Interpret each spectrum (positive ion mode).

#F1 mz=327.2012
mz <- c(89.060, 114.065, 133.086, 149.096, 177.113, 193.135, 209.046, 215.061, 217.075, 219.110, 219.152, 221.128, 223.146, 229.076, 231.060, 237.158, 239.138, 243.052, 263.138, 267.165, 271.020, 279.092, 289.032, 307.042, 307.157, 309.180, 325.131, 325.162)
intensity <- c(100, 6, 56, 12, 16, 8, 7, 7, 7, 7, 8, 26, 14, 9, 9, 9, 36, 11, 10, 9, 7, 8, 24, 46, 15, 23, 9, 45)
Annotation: Tentatively heptaethylene glycol, OCCOCCOCCOCCOCCOCCOCCO (C14H30O8, [M+H]+). Much of the strong signal is not assigned to this ion. RT = 155 s

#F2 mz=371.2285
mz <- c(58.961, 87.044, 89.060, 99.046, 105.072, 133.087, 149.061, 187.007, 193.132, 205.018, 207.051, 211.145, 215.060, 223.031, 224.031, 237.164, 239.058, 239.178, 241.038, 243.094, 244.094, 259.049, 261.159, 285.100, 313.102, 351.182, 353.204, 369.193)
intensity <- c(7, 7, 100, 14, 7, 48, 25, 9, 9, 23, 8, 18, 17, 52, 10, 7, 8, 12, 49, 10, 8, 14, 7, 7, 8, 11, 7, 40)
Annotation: Ion formula probably C16H35O9+. Much of the strong signal is not assigned to this ion. RT = 171 s

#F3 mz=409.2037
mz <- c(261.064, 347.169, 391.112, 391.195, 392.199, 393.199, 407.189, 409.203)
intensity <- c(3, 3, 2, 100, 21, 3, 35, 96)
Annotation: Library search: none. Formula candidates: C23H26FN4O2+, score 0.81. If right, neutral C23H25FN4O2, [M+H]+. Neutral losses: H2O to 391.195. RT = 162 s

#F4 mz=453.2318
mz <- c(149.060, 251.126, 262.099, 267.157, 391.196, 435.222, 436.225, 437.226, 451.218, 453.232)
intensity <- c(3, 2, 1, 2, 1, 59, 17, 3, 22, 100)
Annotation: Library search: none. Formula candidates: C25H30FN4O3+, score 0.12. Neutral losses: H2O to 435.222. RT = 172 s

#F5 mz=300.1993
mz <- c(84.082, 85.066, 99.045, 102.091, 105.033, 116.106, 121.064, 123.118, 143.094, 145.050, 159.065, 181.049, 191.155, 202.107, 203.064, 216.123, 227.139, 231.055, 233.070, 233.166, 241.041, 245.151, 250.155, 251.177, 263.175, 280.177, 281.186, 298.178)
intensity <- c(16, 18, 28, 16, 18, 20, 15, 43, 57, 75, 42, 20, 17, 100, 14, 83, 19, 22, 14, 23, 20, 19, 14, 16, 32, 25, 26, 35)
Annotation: Ion formula probably C12H30NO7+. The call may need more than this one scan. RT = 172 s.
Fragment ions: 85.066: C5H9O+ | 99.045: C5H7O2+ | 105.033: C7H5O+ | 121.064: C8H9O+ | 123.118: C9H15+ | 145.050: C6H9O4+ | 159.065: C7H11O4+ | 202.107: C9H16NO4+ | 216.123: C10H18NO4+

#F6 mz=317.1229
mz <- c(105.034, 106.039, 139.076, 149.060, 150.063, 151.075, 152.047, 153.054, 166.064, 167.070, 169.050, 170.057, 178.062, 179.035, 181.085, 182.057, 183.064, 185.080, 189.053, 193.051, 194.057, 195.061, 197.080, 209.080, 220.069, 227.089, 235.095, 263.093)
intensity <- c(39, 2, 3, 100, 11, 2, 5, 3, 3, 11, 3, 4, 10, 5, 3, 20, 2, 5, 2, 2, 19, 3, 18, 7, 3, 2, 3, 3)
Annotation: Ion formula probably C14H21O8+. The call may need more than this one scan. RT = 151 s.
Fragment ions: 105.034: C7H5O+ | 149.060: C9H9O2+ | 167.070: C9H11O3+ | 185.080: C9H13O4+ | 197.080: C10H13O4+ | 209.080: C11H13O4+

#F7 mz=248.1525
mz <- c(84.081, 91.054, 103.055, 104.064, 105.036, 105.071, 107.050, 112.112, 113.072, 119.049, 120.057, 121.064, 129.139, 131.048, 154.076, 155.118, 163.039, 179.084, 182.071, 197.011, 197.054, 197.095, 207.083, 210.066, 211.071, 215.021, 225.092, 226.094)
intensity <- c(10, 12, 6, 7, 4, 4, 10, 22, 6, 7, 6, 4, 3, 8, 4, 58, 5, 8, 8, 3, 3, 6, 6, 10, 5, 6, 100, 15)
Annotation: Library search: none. Formula: undetermined. Fragments with one fitting formula: 113.072 C5H9N2O+, 112.112 C7H14N+, 84.081 C5H10N+. RT = 167 s

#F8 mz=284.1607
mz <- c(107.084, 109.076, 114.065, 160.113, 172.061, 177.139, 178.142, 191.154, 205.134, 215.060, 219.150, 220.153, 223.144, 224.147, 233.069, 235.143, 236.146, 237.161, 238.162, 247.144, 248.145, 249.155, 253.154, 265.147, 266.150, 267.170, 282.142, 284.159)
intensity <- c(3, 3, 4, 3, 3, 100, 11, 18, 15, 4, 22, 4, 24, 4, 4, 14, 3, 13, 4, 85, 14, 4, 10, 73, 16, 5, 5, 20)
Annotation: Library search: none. Formula candidates: C11H27NO5P+, score 0.64. If right, neutral C11H26NO5P, [M+H]+. RT = 165 s

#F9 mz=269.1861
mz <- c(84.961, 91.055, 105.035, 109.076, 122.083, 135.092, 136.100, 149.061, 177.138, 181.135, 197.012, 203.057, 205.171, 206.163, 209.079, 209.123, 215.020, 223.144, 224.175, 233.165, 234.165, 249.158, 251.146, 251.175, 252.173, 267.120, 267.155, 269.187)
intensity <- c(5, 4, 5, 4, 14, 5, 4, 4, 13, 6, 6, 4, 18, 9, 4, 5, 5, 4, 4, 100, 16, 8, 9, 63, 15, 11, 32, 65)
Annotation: Ion formula probably C14H25N2O3+. RT = 165 s.
Fragment ions: 105.035: C7H5O+ | 135.092: C8H11N2+ | 177.138: C11H17N2+ | 181.135: C10H17N2O+ | 205.171: C13H21N2+ | 223.144: C12H19N2O2+ | 233.165: C14H21N2O+ | 251.175: C14H23N2O2+ | 269.187: C14H25N2O3+ precursor

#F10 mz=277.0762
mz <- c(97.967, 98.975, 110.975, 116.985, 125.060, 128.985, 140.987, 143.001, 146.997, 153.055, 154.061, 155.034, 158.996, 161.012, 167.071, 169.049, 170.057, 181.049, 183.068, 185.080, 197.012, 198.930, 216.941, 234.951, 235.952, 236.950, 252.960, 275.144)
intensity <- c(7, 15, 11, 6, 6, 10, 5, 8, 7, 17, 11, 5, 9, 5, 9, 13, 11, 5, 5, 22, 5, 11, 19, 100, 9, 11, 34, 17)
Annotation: The ion is C12H13N4O2S+. This scan alone may not settle the call. Much of the strong signal is not assigned to this ion. RT = 147 s

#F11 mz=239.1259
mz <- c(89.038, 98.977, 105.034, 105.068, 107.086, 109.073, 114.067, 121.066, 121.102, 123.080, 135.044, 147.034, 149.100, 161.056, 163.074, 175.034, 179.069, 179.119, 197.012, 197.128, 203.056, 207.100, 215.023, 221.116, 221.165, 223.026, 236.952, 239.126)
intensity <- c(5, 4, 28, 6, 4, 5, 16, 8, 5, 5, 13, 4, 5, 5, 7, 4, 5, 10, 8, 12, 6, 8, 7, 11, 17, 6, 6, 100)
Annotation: Ion formula probably C13H19O4+. This scan alone may not settle the call. RT = 174 s

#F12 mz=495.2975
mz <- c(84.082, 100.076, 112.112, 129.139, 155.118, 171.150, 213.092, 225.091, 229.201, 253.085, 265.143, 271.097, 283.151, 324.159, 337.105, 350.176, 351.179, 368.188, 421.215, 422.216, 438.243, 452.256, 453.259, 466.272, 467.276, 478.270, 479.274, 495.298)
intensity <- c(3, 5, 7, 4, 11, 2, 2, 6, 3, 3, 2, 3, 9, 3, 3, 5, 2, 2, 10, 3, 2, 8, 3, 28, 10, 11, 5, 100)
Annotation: Ion C28H39N4O4+, likely [M+H]+ of C28H38N4O4; structure open. Class: Macrolactams. RT = 166 s.
Fragment ions: 84.082: C5H10N+ | 100.076: C5H10NO+ | 112.112: C7H14N+ | 129.139: C7H17N2+ | 155.118: C8H15N2O+ | 171.150: C9H19N2O+ | 213.092: C14H13O2+ | 225.091: C15H13O2+ | 229.201: C11H25N4O+ | 253.085: C16H13O3+ | 324.159: C20H22NO3+ | 350.176: C22H24NO3+ | 368.188: C22H26NO4+ | 421.215: C25H29N2O4+ | 452.256: C26H34N3O4+ | 466.272: C27H36N3O4+ | 478.270: C28H36N3O4+ | 495.298: C28H39N4O4+ precursor
Structure candidates for C28H38N4O4 [M+H]+, most likely first: O=C1CC2NCCCNCCCCN(CCCN1)C(=O)CCc1ccc(O)c(c1)Oc1ccc2cc1 (in silico): 0.17 | not listed: 0.83

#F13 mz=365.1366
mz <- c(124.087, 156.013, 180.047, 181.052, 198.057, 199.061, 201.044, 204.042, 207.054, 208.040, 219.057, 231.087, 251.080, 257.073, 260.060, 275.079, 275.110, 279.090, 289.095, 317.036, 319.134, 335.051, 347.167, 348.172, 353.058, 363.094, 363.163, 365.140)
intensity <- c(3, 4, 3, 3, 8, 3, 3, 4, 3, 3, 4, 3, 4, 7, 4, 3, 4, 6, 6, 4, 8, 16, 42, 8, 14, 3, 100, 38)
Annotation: Ion formula probably C20H22NaO5+. This ion alone may not settle the call. Much of the strong signal is not assigned to this ion. RT = 153 s

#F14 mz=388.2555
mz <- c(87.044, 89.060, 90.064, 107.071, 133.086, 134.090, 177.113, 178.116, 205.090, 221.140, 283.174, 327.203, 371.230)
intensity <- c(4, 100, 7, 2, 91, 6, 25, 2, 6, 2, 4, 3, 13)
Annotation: Likely Octaethylene glycol, OCCOCCOCCOCCOCCOCCOCCOCCO (C16H34O9, [M+NH4]+). RT = 170 s.
Fragment ions: 89.060: C4H9O2+ | 133.086: C6H13O3+ | 177.113: C8H17O4+ | 283.174: C12H27O7+ | 371.230: C16H35O9+
Structure candidates for C16H34O9 [M+NH4]+, most likely first: Octaethylene glycol, OCCOCCOCCOCCOCCOCCOCCOCCO: 0.88 | not listed: 0.12

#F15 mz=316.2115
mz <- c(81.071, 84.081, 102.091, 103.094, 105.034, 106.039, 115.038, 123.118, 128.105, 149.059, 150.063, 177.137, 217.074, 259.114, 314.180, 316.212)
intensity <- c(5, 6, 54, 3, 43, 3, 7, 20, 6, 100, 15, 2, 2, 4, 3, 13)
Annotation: Tentatively the lipid CAR 9:1;O (C16H29NO5, [M+H]+). This scan alone may not settle the call. RT = 140 s.
Fragment ions: 81.071: C6H9+ | 84.081: C5H10N+ | 102.091: C5H12NO+ | 105.034: C7H5O+ | 115.038: C5H7O3+ | 123.118: C9H15+ | 128.105: C7H14NO+ | 149.059: C9H9O2+ | 316.212: C16H30NO5+ precursor

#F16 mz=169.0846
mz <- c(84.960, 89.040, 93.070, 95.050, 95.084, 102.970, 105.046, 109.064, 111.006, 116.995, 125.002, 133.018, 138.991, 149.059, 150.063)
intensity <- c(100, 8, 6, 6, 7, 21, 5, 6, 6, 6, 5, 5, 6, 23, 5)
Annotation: Ion formula probably C9H13O3+. Much of the strong signal is not assigned to this ion. RT = 136 s

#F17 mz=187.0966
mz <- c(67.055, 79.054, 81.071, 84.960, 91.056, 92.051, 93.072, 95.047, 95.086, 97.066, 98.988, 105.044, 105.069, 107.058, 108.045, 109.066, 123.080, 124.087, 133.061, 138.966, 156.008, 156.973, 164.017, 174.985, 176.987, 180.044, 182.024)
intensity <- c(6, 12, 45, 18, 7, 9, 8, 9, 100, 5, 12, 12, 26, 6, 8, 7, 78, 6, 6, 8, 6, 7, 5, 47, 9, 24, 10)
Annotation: Ion C9H15O4+, likely [M+H]+ of C9H14O4; structure open. This scan alone may not settle the call. RT = 158 s.
Fragment ions: 67.055: C5H7+ | 79.054: C6H7+ | 81.071: C6H9+ | 91.056: C7H7+ | 93.072: C7H9+ | 95.086: C7H11+ | 97.066: C6H9O+ | 105.069: C8H9+ | 109.066: C7H9O+ | 123.080: C8H11O+

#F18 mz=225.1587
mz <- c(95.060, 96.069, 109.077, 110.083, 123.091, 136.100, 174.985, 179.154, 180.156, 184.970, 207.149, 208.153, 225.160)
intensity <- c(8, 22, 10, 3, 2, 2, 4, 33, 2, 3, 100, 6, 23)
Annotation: Tentatively 8-(1-methylimidazol-2-yl)octanoic acid, Cn1ccnc1CCCCCCCC(=O)O (C12H20N2O2, [M+H]+). Class: Fatty Acyls. RT = 163 s.
Fragment ions: 95.060: C5H7N2+ | 109.077: C6H9N2+ | 179.154: C11H19N2+ | 207.149: C12H19N2O+ | 225.160: C12H21N2O2+ precursor
Structure candidates for C12H20N2O2 [M+H]+, most likely first: 8-(1-methylimidazol-2-yl)octanoic acid, Cn1ccnc1CCCCCCCC(=O)O: 0.50 | not listed: 0.50

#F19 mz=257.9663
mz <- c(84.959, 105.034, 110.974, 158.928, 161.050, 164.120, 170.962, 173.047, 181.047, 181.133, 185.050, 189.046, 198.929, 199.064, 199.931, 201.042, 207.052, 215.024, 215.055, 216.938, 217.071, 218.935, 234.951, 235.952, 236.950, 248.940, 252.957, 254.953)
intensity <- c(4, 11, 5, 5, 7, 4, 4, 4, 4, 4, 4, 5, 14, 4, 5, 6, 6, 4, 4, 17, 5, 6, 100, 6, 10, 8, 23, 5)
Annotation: Reads as inorganic or metal-containing ion. RT = 138 s

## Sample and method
Sample origin: Homo sapiens
Mass spectrometer: impact
Preparation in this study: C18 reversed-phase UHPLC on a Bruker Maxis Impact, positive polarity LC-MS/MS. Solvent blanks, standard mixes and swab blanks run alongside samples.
Run details: method: C18 RP-UHPLC, positive mode, Bruker Maxis Impact; material: Urine
Study: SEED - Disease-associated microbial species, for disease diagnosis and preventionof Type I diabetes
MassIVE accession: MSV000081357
